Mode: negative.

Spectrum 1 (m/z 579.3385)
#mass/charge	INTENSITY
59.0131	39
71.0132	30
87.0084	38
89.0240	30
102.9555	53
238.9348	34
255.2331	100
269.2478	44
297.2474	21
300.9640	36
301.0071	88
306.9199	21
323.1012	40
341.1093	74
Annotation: Ion C28H51O12-, likely [M-H]- of C28H52O12; structure open. tR 9.0 min. Collision energy 40.

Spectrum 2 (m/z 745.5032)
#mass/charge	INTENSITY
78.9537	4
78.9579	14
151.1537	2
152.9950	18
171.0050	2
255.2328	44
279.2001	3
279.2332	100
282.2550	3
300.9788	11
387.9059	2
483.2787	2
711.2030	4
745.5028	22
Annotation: Composition C40H74O10P-; not identified further. This scan alone may not settle the call. tR 9.0 min. Collision energy 40.

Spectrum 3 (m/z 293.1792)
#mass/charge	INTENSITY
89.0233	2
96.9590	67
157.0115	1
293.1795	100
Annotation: Ranked ion formulas (unconfirmed): C14H29O4S- 0.81. Top candidate: [M-H]- of C14H30O4S. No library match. tR 9.0 min. Collision energy 40.

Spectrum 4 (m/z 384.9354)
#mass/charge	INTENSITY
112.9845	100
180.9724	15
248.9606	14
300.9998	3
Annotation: Reads as salt cluster ion (C6O6F9Na2-). tR 9.0 min. Collision energy 40.

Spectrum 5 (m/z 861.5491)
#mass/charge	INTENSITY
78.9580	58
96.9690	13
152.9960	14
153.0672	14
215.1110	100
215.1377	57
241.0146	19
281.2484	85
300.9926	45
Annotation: Tentative composition C45H82O13P-. tR 9.0 min. Collision energy 40.

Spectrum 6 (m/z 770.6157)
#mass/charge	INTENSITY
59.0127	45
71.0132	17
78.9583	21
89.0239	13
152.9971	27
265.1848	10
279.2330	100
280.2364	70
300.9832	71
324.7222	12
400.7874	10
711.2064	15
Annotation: Tentative composition C44H84NO9-. This scan alone may not settle the call. Some main peaks are unassigned, so the spectrum may be mixed. The spectrum may be mixed. tR 9.0 min. Collision energy 40.

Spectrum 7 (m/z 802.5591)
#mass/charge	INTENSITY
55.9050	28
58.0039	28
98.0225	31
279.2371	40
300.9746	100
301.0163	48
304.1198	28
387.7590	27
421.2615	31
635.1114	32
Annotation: Tentative composition C43H81NO10P-. This scan alone may not settle the call. tR 9.0 min. Collision energy 40.

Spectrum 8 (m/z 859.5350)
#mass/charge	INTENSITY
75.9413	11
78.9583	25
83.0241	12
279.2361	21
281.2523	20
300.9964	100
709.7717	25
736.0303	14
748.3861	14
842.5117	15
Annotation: Tentative composition C45H80O13P-. tR 9.0 min. Collision energy 40.

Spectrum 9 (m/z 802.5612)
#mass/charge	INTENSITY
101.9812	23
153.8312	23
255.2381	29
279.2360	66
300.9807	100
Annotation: Composition C43H81NO10P-; not identified further. tR 9.0 min. Collision energy 40.

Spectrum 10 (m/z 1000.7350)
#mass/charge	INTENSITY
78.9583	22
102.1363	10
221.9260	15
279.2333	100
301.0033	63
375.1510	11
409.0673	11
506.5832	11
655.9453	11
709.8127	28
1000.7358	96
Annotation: Tentative composition C59H103NO9P-. tR 9.0 min. Collision energy 40.

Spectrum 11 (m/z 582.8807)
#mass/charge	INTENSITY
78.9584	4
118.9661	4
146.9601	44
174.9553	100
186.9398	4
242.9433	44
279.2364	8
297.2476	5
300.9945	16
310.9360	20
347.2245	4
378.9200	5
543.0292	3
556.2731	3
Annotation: Likely inorganic or metal-containing ion. tR 9.0 min. Collision energy 40.

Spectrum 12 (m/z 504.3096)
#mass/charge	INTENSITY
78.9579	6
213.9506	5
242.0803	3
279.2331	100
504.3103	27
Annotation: Composition C25H47NO7P-; not identified further. This ion alone may not settle the call. tR 9.1 min. Collision energy 40.

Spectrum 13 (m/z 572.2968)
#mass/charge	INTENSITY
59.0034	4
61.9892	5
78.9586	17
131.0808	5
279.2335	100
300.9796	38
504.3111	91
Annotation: Tentative composition C26H48NNaO9P-. This ion alone may not settle the call. tR 9.1 min. Collision energy 40.

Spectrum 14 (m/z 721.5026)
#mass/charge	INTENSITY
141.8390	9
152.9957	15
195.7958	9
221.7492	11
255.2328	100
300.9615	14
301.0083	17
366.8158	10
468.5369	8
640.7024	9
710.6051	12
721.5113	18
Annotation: Composition C38H74O10P-; not identified further. This scan alone may not settle the call. tR 9.1 min. Collision energy 40.

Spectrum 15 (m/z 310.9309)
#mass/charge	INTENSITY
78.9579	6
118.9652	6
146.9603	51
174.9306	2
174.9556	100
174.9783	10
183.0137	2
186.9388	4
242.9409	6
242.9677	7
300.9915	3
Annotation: Likely inorganic or metal-containing ion. tR 9.1 min. Collision energy 40.

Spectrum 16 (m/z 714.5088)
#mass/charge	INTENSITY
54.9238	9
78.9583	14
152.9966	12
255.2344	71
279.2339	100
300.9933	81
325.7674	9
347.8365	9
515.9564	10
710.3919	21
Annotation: Composition C39H73NO8P-; not identified further. This scan alone may not settle the call. tR 9.1 min. Collision energy 40.

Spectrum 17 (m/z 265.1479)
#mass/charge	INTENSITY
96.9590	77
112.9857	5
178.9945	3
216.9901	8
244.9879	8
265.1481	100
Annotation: Ranked ion formulas (unconfirmed): C12H25O4S- 0.38. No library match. tR 9.1 min. Collision energy 40.

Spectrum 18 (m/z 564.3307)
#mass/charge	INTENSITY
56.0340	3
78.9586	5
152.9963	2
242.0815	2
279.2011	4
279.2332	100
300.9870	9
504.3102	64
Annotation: Composition C27H51NO9P-; not identified further. This scan alone may not settle the call. tR 9.1 min. Collision energy 40.

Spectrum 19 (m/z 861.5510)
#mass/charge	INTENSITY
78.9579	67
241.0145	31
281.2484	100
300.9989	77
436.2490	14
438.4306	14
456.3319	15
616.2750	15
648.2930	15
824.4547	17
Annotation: Tentative composition C45H82O13P-. This scan alone may not settle the call. tR 9.1 min. Collision energy 40.

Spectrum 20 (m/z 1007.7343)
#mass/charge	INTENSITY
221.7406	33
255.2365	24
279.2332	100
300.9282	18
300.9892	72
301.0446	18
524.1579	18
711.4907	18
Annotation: Tentative composition C58H104O11P-. This scan alone may not settle the call. tR 9.1 min. Collision energy 40.

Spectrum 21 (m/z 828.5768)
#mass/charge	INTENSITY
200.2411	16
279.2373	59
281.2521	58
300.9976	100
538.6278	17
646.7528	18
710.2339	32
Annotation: Tentative composition C45H83NO10P-. Some main peaks are unassigned, so the spectrum may be mixed. tR 9.1 min. Collision energy 40.

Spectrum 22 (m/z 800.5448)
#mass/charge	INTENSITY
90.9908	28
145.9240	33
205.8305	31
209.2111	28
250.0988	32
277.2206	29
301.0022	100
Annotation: Tentative composition C43H79NO10P-. tR 9.1 min. Collision energy 40.

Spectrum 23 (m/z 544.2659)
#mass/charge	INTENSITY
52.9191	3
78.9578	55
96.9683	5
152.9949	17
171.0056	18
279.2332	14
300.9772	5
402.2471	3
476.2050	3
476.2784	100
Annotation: Tentative composition C24H44NNaO9P-. This ion alone may not settle the call. tR 9.1 min. Collision energy 40.

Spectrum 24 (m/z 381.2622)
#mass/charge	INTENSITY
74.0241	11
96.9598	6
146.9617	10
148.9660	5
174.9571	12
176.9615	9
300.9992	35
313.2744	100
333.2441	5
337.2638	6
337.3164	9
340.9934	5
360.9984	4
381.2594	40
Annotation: Tentative composition C20H38NaO5-. This ion alone may not settle the call. tR 9.1 min. Collision energy 40.

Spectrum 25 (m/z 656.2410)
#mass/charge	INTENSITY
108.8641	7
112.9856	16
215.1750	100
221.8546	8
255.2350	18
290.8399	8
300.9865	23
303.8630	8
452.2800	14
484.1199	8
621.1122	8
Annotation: No formula scored well. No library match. The spectrum may be mixed. tR 9.1 min. Collision energy 40.

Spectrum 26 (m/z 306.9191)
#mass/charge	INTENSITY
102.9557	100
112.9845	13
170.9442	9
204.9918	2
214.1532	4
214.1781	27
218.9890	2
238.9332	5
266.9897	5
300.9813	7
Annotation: Likely inorganic or metal-containing ion. tR 9.1 min. Collision energy 40.

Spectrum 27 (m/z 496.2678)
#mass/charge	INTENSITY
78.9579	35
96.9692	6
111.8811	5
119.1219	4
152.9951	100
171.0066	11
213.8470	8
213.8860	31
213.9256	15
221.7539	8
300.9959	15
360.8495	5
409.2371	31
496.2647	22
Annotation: Composition C22H43NO9P-; not identified further. This scan alone may not settle the call. tR 9.1 min. Collision energy 40.
Peak assignments: 78.9579 O3P- | 96.9692 H2O4P- | 152.9951 C3H6O5P- | 496.2647 C22H43NO9P- precursor

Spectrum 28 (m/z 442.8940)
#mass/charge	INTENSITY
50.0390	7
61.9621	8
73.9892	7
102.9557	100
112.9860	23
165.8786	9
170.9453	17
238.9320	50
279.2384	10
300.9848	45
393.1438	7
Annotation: Likely inorganic or metal-containing ion. tR 9.1 min. Collision energy 40.

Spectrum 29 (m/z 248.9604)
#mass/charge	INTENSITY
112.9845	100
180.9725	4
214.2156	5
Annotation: Likely inorganic or metal-containing ion. tR 9.1 min. Collision energy 40.

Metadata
Sample origin: Triticum aestivum
Mass spectrometer: Thermo Q Exactive HF-X Orbitrap
Material: grain
Strain: Zhoumai 22
Method: negative polarity, C18
Extract: 80% methanol
This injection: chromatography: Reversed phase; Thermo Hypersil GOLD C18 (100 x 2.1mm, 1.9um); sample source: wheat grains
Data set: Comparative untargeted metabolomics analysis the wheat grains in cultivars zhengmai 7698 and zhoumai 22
